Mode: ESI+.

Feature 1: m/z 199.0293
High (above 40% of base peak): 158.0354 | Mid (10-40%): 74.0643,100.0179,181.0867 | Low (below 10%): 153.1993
Reads as inorganic or metal-containing ion. This scan alone may not settle the call. Confidence 0.78. The spectrum may be mixed. It comes off at 0.1 min. CE 35.

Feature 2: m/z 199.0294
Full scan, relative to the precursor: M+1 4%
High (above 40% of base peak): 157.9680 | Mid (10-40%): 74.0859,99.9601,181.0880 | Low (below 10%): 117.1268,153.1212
Reads as inorganic or metal-containing ion. This scan alone may not settle the call. Confidence 0.78. It comes off at 0.2 min. CE 35.

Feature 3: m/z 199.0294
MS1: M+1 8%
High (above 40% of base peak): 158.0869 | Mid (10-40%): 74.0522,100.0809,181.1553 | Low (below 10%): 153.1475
Reads as inorganic or metal-containing ion. This scan alone may not settle the call. Confidence 0.78. It comes off at 0.3 min. CE 35.

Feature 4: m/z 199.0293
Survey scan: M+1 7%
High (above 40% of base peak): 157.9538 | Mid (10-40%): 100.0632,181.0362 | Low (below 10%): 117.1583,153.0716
Reads as inorganic or metal-containing ion. This scan alone may not settle the call. Confidence 0.78. It comes off at 0.2 min. CE 35.

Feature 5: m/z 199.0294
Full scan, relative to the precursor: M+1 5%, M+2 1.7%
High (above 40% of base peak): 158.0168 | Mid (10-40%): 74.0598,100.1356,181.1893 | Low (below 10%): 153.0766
Reads as inorganic or metal-containing ion. This scan alone may not settle the call. Confidence 0.78. It comes off at 0.1 min. CE 35.

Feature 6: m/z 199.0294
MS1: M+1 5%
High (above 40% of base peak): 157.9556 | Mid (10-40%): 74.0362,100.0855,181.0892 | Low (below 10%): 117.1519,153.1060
Reads as inorganic or metal-containing ion. This scan alone may not settle the call. Confidence 0.78. It comes off at 0.4 min. CE 35.

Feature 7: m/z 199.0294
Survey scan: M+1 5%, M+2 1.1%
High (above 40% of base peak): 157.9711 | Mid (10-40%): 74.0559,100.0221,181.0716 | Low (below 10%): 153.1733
Reads as inorganic or metal-containing ion. This scan alone may not settle the call. Confidence 0.78. It comes off at 0.3 min. CE 35.

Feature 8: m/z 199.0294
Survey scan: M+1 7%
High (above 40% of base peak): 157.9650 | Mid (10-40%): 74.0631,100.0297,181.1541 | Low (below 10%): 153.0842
Reads as inorganic or metal-containing ion. Confidence 0.80. It comes off at 0.1 min. CE 35.

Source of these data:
Listed for the study as a whole: Physcomitrium patens, blank sample
Mass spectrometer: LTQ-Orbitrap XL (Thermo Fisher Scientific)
Sample metadata: tissue: gametophore; organism: Physcomitrium patens; strain: Gransden
Project: Physcomitrella patens metabolite analysis using stable isotopes
